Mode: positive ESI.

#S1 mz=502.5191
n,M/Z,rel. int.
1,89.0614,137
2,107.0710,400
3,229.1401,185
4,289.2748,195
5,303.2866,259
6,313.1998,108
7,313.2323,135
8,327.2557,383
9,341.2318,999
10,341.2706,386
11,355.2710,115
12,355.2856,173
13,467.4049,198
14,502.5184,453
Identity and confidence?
Fragments with one fitting formula: 107.0710 C4H11O3+. Eluted at 8.4 min.

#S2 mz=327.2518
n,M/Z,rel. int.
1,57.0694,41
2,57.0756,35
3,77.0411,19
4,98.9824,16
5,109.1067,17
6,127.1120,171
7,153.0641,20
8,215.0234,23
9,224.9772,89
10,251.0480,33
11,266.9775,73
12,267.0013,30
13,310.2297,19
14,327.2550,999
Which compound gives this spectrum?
Fragments with one fitting formula: 127.1120 C8H15O+, 57.0694 C4H9+. Eluted at 8.4 min.

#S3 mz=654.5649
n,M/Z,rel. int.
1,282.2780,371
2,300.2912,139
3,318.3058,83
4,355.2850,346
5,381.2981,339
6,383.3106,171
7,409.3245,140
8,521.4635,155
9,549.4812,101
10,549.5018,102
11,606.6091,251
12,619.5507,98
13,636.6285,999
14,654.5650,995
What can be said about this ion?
Ion formula C39H76NO6+; adduct and structure open. This scan alone may not settle the call. Eluted at 8.5 min.

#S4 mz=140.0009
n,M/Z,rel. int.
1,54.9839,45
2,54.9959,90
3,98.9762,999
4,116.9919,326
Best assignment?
Reads as inorganic or metal-containing ion. This scan alone may not settle the call. Eluted at 8.5 min.

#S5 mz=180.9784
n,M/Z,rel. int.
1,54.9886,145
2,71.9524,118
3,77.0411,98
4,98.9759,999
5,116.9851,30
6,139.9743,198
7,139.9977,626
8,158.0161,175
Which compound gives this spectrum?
Reads as inorganic or metal-containing ion. Eluted at 8.5 min.

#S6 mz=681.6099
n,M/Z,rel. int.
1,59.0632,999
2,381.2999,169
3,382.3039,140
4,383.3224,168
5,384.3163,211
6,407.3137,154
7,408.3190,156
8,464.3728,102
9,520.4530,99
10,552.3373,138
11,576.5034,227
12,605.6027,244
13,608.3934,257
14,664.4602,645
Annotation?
Ion formula probably C41H81N2O5+. This ion alone may not settle the call. Eluted at 8.5 min.

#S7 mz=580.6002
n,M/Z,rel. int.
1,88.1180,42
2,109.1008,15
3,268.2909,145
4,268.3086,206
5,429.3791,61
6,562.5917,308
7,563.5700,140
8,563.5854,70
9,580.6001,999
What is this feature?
Ion formula probably C38H78NO2+. Eluted at 8.5 min.

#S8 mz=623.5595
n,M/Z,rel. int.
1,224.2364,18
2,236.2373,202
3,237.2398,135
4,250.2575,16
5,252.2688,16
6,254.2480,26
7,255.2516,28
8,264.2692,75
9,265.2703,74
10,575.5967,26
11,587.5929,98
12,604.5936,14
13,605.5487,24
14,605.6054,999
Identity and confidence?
Ion formula C39H75O5+; adduct and structure open. Much of the strong signal is not assigned to this ion. Eluted at 8.6 min.

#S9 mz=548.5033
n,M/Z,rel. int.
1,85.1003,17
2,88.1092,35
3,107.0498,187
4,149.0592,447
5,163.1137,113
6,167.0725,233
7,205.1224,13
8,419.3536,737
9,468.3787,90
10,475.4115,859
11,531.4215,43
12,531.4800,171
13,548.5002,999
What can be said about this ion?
Likely Irganox 1076, CCCCCCCCCCCCCCCCCCOC(=O)CCc1cc(C(C)(C)C)c(O)c(C(C)(C)C)c1 or a close isomer (C35H62O3, [M+NH4]+). Eluted at 8.6 min.
Annotated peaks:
  m/z 107.0498 C7H7O+
  m/z 149.0592 C9H9O2+
  m/z 419.3536 C27H47O3+
  m/z 475.4115 C31H55O3+ loss of C4H11N
  m/z 531.4800 C35H63O3+ loss of NH3
  m/z 548.5002 precursor
Structure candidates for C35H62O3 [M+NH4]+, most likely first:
  Irganox 1076, CCCCCCCCCCCCCCCCCCOC(=O)CCc1cc(C(C)(C)C)c(O)c(C(C)(C)C)c1 0.44
  octadecyl 3-(2,3-ditert-butyl-4-hydroxyphenyl)propanoate, CCCCCCCCCCCCCCCCCCOC(=O)CCc1ccc(O)c(C(C)(C)C)c1C(C)(C)C 0.03
  none of these 0.53

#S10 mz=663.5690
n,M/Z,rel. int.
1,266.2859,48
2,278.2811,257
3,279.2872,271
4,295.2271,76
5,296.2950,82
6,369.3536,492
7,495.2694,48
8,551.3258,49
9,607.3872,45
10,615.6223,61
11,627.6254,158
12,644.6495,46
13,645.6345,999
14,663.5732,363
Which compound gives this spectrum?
Ion formula C45H75O3+; adduct and structure open. This scan alone may not settle the call. Much of the strong signal is not assigned to this ion. Eluted at 8.6 min.

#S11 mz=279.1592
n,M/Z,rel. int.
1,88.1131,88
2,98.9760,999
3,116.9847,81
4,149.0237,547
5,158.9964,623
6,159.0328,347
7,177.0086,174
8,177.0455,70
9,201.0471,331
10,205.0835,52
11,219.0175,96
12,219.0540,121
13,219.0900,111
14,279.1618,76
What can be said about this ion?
Probably not a sample metabolite as such: calcium adduct ion, CaC10H27N2O4+. Eluted at 8.6 min.

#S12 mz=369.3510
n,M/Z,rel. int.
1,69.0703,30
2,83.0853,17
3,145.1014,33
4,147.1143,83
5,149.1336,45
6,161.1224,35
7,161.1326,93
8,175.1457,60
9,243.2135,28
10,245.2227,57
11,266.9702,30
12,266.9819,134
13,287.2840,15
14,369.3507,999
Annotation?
Ion formula C27H45+; adduct and structure open. This scan alone may not settle the call. Eluted at 8.6 min.

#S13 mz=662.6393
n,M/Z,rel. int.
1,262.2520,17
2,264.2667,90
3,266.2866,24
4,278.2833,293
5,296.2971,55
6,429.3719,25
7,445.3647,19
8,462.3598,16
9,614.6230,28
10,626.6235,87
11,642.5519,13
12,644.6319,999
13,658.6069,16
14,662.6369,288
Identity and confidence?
Tentatively the lipid Cer 43:2;O2 (C43H83NO3, [M+H]+). Eluted at 8.7 min.
Annotated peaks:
  m/z 278.2833 C19H36N+
  m/z 626.6235 C43H80NO+ loss of 2 H2O
  m/z 644.6319 C43H82NO2+ loss of H2O
  m/z 662.6369 precursor

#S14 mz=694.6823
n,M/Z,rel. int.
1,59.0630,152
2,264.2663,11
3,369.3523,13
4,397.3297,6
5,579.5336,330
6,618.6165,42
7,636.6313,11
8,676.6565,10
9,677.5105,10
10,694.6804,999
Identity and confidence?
Reads as inorganic or metal-containing ion. Eluted at 8.7 min.

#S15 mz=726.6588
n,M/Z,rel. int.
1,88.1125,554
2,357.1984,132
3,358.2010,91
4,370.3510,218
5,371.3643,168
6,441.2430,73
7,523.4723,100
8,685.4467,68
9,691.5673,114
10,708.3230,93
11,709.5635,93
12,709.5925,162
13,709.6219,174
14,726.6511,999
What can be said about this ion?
Ion formula probably C44H88NO6+. Eluted at 8.8 min.

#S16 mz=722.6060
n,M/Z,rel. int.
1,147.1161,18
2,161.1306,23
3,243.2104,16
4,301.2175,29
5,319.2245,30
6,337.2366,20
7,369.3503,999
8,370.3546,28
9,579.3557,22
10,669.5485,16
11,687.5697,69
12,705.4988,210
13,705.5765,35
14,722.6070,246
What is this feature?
Likely the lipid CE 20:4;O2 (C47H76O4, [M+NH4]+). Eluted at 8.8 min.
Annotated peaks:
  m/z 369.3503 C27H45+
  m/z 687.5697 C47H75O3+ loss of H2O + NH3
  m/z 722.6070 precursor

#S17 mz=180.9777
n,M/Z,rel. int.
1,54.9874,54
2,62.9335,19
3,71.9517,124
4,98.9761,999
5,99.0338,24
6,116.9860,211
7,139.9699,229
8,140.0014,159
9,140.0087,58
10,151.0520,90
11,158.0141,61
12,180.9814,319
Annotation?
Reads as inorganic or metal-containing ion. Eluted at 8.8 min.

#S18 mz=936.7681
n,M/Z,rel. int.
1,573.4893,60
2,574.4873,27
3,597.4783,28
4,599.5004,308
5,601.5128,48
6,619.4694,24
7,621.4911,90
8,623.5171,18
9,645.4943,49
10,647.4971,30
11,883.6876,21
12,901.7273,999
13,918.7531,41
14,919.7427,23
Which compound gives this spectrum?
Ion formula probably C59H102NO7+. Eluted at 8.9 min.
Annotated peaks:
  m/z 573.4893 C37H65O4+
  m/z 599.5004 C39H67O4+
  m/z 621.4911 C41H65O4+
  m/z 901.7273 C59H97O6+ loss of H2O + NH3
  m/z 918.7531 C59H100NO6+ loss of H2O

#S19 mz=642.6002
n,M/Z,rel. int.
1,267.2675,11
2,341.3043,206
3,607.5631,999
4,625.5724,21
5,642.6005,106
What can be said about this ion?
Ion formula probably C39H80NO5+. Eluted at 8.9 min.
Annotated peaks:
  m/z 341.3043 C21H41O3+
  m/z 607.5631 C39H75O4+ loss of H2O + NH3
  m/z 642.6005 precursor

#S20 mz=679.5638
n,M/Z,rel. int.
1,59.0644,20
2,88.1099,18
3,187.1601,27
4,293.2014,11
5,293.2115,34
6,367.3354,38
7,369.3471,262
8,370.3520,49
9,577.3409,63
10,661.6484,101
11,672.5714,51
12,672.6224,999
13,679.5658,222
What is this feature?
Ion formula C45H75O4+; adduct and structure open. This scan alone may not settle the call. Much of the strong signal is not assigned to this ion. Eluted at 8.9 min.

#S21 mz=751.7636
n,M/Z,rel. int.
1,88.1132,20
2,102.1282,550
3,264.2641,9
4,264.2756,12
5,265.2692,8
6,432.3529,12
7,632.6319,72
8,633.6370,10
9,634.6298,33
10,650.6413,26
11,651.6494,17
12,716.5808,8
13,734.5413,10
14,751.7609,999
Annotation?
Fragments with one fitting formula: 102.1282 C6H16N+. Formula candidates: C48H99N2O3+, score 0.32. Eluted at 8.9 min.

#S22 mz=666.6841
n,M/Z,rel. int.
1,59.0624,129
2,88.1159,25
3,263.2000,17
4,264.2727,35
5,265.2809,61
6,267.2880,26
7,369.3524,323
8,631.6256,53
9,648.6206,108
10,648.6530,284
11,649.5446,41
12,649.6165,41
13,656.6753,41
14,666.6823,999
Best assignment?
Reads as inorganic or metal-containing ion. This scan alone may not settle the call. Eluted at 9.0 min.

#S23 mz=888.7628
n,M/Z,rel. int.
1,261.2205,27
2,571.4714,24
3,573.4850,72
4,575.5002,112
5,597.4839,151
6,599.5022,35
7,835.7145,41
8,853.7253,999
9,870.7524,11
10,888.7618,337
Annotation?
Likely formula C55H98O7 ([M+NH4]+, ion C55H102NO7+). Eluted at 9.1 min.
Annotated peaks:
  m/z 573.4850 C37H65O4+
  m/z 575.5002 C37H67O4+
  m/z 835.7145 C55H95O5+ loss of 2 H2O + NH3
  m/z 853.7253 C55H97O6+ loss of H2O + NH3
  m/z 888.7618 precursor

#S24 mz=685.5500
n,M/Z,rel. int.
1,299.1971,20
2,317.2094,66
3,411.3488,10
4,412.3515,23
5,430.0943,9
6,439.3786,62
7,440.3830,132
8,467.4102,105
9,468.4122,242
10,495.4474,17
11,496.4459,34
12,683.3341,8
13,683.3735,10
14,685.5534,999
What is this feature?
Ion formula probably C45H74NaO3+. This ion alone may not settle the call. Eluted at 9.1 min.

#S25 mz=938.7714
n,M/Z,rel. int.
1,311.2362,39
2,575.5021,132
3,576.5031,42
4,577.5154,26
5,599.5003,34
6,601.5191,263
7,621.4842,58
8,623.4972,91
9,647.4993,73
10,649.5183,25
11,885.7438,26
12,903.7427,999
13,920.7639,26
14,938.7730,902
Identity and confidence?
Ion formula probably C59H102NO7+. The selected precursor is its M+2 isotope peak. Eluted at 9.1 min.

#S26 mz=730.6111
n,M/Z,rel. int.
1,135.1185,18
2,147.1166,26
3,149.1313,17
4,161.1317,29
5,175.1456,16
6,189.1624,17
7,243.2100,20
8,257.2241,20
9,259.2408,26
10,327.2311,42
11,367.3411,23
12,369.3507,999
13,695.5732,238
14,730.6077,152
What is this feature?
Likely the lipid CE 22:6;O (C49H76O3, [M+NH4]+). Eluted at 9.2 min.
Annotated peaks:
  m/z 327.2311 C22H31O2+
  m/z 369.3507 C27H45+
  m/z 695.5732 C49H75O2+ loss of H2O + NH3
  m/z 730.6077 precursor

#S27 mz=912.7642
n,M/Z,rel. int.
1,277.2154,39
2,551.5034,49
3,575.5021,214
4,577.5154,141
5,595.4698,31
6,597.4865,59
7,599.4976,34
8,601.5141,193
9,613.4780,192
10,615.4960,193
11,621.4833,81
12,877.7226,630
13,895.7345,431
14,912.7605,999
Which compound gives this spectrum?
Ion formula probably C57H102NO7+. Eluted at 9.3 min.
Annotated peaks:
  m/z 277.2154 C18H29O2+
  m/z 551.5034 C35H67O4+
  m/z 575.5021 C37H67O4+
  m/z 577.5154 C37H69O4+
  m/z 595.4698 C39H63O4+
  m/z 597.4865 C39H65O4+
  m/z 615.4960 C39H67O5+
  m/z 877.7226 C57H97O6+ loss of H2O + NH3
  m/z 895.7345 C57H99O7+ loss of NH3
  m/z 912.7605 precursor

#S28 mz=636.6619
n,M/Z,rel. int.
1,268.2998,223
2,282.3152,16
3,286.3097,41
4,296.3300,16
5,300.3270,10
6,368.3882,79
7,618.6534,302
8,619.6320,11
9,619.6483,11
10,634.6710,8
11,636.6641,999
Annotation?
Tentatively N-[(2S,3R)-3-hydroxyoctadecan-2-yl]tetracosanamide, CCCCCCCCCCCCCCCCCCCCCCCC(=O)NC(C)C(O)CCCCCCCCCCCCCCC or a related isomer (C42H85NO2, [M+H]+). Eluted at 9.3 min.
Annotated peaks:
  m/z 268.2998 C18H38N+
  m/z 282.3152 C19H40N+
  m/z 286.3097 C18H40NO+
  m/z 296.3300 C20H42N+
  m/z 368.3882 C24H50NO+
  m/z 618.6534 C42H84NO+ loss of H2O
  m/z 636.6641 precursor
Structure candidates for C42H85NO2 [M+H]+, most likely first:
  N-[(2S,3R)-3-hydroxyoctadecan-2-yl]tetracosanamide, CCCCCCCCCCCCCCCCCCCCCCCC(=O)NC(C)C(O)CCCCCCCCCCCCCCC 0.53
  N-(1-hydroxyoctadecan-2-yl)tetracosanamide, CCCCCCCCCCCCCCCCCCCCCCCC(=O)NC(CO)CCCCCCCCCCCCCCCC 0.05
  none of these 0.42

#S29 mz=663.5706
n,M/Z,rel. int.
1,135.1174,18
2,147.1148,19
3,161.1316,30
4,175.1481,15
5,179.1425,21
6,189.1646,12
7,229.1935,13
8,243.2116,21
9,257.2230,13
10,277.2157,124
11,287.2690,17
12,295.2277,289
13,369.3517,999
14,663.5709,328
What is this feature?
Likely formula C45H74O3 ([M+H]+, ion C45H75O3+). Eluted at 9.5 min.
Annotated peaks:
  m/z 277.2157 C18H29O2+
  m/z 295.2277 C18H31O3+
  m/z 369.3517 C27H45+
  m/z 663.5709 precursor
Structure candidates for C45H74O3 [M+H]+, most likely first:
  CCCCCc1oc(CCCCCCC(=O)OC2CCC3(C)C(=CCC4C3CCC3(C)C(C(C)CCCC(C)C)CCC43)C2)c(C)c1C 0.14
  none of these 0.86

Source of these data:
Study design: Human vitreous was collected during surgery from patients with different eye diseases and profiled for amino acids and lipids. The design compares diagnosis groups: epiretinal membrane, proliferative diabetic retinopathy and retinal detachment. No treatments were applied.
Method: positive mode
Run type: pooled QC
Study: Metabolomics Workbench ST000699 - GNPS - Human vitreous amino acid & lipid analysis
